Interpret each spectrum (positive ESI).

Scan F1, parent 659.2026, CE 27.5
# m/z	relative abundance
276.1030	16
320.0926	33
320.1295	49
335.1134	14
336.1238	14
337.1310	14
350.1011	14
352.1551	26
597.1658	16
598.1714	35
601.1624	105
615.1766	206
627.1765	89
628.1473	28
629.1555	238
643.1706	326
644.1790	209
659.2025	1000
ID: Losses from the precursor: CH4O to 627.1765. Candidate ion formulas, none certain: C38H31N2O9+ (score 0.21, explains 98%).

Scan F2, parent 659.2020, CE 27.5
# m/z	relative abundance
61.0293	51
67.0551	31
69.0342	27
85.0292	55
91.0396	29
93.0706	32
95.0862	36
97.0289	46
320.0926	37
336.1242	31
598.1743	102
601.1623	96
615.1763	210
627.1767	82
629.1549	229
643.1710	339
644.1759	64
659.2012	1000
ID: Losses from the precursor: CH4O to 627.1767. Fragments with one fitting formula: 97.0289 C5H5O2+, 95.0862 C7H11+, 93.0706 C7H9+, 91.0396 C3H7O3+, 69.0342 C4H5O+. Candidate ion formulas, none certain: C38H31N2O9+ (score 0.22, explains 82%).

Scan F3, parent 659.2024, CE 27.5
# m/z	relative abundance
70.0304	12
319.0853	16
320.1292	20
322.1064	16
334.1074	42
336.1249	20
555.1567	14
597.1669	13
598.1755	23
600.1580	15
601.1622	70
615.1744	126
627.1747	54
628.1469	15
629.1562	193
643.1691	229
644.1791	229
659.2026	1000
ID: Candidate ion formulas, none certain: C38H31N2O9+ (score 0.18, explains 94%).

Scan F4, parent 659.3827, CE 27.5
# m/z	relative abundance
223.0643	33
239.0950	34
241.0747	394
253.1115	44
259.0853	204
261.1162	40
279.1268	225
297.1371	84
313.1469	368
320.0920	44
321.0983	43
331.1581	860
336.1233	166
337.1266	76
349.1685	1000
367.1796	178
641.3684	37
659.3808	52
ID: Candidate ion formulas, none certain: C34H59O10S+ (score 0.43, explains 91%).

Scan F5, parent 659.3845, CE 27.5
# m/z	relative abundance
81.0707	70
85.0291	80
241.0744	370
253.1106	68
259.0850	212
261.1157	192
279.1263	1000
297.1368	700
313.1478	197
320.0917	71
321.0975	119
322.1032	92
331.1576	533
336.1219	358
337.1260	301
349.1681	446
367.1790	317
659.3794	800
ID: Fragments with one fitting formula: 85.0291 C4H5O2+. Candidate ion formulas, none certain: C34H59O10S+ (score 0.11, explains 97%).

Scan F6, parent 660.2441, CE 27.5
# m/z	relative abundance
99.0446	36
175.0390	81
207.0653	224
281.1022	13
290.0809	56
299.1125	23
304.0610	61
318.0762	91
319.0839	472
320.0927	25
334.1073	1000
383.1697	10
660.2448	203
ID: Candidate ion formulas, none certain: C36H38NO11+ (score 0.56, explains 100%). Assuming C36H38NO11+: main product ions: 334.1073 C20H16NO4+, 318.0762 C19H12NO4+, 304.0610 C18H10NO4+, 290.0809 C18H12NO3+, 207.0653 C11H11O4+, 175.0390 C10H7O3+.

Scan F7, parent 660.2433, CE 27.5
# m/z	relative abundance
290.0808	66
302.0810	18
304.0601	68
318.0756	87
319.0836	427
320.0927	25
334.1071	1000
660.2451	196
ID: Candidate ion formulas, none certain: C36H38NO11+ (score 0.53, explains 100%). Assuming C36H38NO11+: assigned ions: 334.1071 C20H16NO4+, 318.0756 C19H12NO4+, 304.0601 C18H10NO4+, 290.0808 C18H12NO3+.

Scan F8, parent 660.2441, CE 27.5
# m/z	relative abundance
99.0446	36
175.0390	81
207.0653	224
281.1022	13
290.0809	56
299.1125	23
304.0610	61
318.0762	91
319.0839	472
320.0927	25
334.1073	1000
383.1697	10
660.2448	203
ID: Candidate ion formulas, none certain: C36H38NO11+ (score 0.56, explains 100%). Assuming C36H38NO11+: peaks explained: 334.1073 C20H16NO4+, 318.0762 C19H12NO4+, 304.0610 C18H10NO4+, 290.0809 C18H12NO3+, 207.0653 C11H11O4+, 175.0390 C10H7O3+.

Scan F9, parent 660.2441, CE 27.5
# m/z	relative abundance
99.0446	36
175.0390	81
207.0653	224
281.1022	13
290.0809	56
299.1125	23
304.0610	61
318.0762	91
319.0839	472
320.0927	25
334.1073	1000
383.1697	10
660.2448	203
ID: Candidate ion formulas, none certain: C36H38NO11+ (score 0.56, explains 100%). Assuming C36H38NO11+: fragments: 334.1073 C20H16NO4+, 318.0762 C19H12NO4+, 304.0610 C18H10NO4+, 290.0809 C18H12NO3+, 207.0653 C11H11O4+, 175.0390 C10H7O3+.

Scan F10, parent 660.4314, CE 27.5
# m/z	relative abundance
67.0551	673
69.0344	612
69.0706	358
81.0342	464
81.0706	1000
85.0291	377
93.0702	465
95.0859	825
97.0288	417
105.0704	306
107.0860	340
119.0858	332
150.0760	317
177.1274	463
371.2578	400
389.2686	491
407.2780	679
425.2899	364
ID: Tentative composition C34H62NO11+.
Peak formulas, by exact mass: 67.0551 = C5H7+; 69.0344 = C4H5O+; 69.0706 = C5H9+; 81.0342 = C5H5O+; 81.0706 = C6H9+; 85.0291 = C4H5O2+; 93.0702 = C7H9+; 95.0859 = C7H11+; 97.0288 = C5H5O2+; 105.0704 = C8H9+; 107.0860 = C8H11+; 119.0858 = C9H11+; 150.0760 = C5H12NO4+; 177.1274 = C12H17O+; 407.2780 = C24H39O5+; 425.2899 = C24H41O6+

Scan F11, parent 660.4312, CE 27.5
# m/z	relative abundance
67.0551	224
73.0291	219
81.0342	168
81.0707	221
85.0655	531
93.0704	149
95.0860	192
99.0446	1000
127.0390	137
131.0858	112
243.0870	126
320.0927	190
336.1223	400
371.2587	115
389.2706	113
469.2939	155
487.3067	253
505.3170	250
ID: Fragments with one fitting formula: 131.0858 C10H11+, 127.0390 C6H7O3+, 99.0446 C5H7O2+, 95.0860 C7H11+, 93.0704 C7H9+, 85.0655 C5H9O+, 81.0342 C5H5O+, 73.0291 C3H5O2+.

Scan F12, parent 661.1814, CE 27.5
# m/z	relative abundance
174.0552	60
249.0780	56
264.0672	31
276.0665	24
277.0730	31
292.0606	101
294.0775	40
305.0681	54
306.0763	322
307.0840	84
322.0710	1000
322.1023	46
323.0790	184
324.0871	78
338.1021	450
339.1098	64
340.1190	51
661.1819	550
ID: Tentative composition C37H29N2O10+.
Peak formulas, by exact mass: 174.0552 = C10H8NO2+; 292.0606 = C17H10NO4+; 294.0775 = C17H12NO4+; 306.0763 = C18H12NO4+; 322.0710 = C18H12NO5+; 323.0790 = C18H13NO5+•; 324.0871 = C18H14NO5+; 338.1021 = C19H16NO5+; 340.1190 = C19H18NO5+; 661.1819 = C37H29N2O10+ precursor

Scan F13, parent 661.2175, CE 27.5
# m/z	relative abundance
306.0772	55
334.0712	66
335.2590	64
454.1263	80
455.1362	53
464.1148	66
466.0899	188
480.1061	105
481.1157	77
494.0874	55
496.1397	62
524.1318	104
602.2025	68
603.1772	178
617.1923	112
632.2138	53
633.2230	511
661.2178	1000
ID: Losses from the precursor: CO to 633.2230.

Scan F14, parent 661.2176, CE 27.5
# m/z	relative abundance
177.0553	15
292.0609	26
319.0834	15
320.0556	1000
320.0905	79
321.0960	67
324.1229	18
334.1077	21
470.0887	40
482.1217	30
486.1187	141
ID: Candidate ion formulas, none certain: C38H33N2O9+ (score 0.22, explains 100%).

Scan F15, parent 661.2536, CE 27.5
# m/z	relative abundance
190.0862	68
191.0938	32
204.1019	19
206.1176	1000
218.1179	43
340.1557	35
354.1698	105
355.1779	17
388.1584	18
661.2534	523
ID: Candidate ion formulas, none certain: C39H37N2O8+ (score 0.15, explains 100%).

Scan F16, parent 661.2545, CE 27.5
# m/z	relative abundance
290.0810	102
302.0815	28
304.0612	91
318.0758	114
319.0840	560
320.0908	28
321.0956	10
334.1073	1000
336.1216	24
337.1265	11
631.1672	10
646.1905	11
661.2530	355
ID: Candidate ion formulas, none certain: C39H37N2O8+ (score 0.09, explains 89%).

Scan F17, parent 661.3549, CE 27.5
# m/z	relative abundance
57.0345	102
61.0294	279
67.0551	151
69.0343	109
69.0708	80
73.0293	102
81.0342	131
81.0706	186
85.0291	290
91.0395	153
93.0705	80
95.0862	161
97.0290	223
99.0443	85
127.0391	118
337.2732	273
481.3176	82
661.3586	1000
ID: Fragments with one fitting formula: 127.0391 C6H7O3+, 99.0443 C5H7O2+, 97.0290 C5H5O2+, 95.0862 C7H11+, 93.0705 C7H9+, 91.0395 C3H7O3+, 85.0291 C4H5O2+, 81.0706 C6H9+, 81.0342 C5H5O+.

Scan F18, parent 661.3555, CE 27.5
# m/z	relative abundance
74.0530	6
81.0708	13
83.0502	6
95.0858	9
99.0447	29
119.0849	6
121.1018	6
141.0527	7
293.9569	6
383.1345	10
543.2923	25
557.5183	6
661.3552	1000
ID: Tentative composition C34H54NaO11+.
Peak formulas, by exact mass: 81.0708 = C6H9+; 83.0502 = C5H7O+; 95.0858 = C7H11+; 99.0447 = C5H7O2+; 119.0849 = C9H11+; 121.1018 = C9H13+; 141.0527 = C5H10NaO3+; 383.1345 = C18H23O9+; 543.2923 = C29H44NaO8+; 661.3552 = C34H54NaO11+ precursor

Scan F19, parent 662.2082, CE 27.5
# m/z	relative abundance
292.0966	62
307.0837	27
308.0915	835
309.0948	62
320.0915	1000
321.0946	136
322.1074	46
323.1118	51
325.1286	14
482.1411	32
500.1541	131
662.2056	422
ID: Losses from the precursor: C6H10O5 to 500.1541. Candidate ion formulas, none certain: C24H41NO18P+ (score 0.17, explains 100%).

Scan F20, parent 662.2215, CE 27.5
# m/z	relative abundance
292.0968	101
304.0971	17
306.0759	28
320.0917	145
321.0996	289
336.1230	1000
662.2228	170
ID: Candidate ion formulas, none certain: C35H36NO12+ (score 0.09, explains 100%).

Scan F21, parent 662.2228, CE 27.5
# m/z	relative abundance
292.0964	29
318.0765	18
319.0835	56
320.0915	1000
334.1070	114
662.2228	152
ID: Candidate ion formulas, none certain: C35H36NO12+ (score 0.51, explains 100%). Assuming C35H36NO12+: fragments: 334.1070 C20H16NO4+, 320.0915 C19H14NO4+.

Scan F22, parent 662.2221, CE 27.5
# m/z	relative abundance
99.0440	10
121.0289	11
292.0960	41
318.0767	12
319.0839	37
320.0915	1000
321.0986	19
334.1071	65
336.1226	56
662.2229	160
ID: Candidate ion formulas, none certain: C35H36NO12+ (score 0.34, explains 100%).

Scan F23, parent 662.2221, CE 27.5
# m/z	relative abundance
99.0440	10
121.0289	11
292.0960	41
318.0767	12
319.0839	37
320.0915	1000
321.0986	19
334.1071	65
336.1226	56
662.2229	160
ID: Candidate ion formulas, none certain: C35H36NO12+ (score 0.34, explains 100%).

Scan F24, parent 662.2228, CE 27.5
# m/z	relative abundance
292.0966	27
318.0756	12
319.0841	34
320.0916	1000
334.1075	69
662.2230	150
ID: Candidate ion formulas, none certain: C35H36NO12+ (score 0.53, explains 100%). Assuming C35H36NO12+: main product ions: 334.1075 C20H16NO4+, 320.0916 C19H14NO4+.

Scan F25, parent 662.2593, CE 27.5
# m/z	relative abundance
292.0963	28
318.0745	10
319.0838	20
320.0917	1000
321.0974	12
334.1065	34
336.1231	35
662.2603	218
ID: Candidate ion formulas, none certain: C36H40NO11+ (score 0.54, explains 100%).

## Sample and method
Study organism: Coptis chinensis
Mass spectrometer: Q Exactive
Project: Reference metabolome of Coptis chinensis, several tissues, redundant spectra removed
